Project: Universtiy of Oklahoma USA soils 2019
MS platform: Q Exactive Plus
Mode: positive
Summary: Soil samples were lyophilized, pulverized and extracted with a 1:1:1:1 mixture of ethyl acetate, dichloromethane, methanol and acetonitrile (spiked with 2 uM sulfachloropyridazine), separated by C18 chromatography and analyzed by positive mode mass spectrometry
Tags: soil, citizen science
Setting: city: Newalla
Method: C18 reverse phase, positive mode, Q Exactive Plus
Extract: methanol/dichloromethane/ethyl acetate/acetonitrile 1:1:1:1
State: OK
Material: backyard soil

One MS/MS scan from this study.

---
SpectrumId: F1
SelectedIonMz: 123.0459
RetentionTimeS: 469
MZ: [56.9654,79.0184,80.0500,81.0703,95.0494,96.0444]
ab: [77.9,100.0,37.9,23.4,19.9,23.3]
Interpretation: By mass alone: 79.0184 C5H3O+. No formula scored well. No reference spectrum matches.
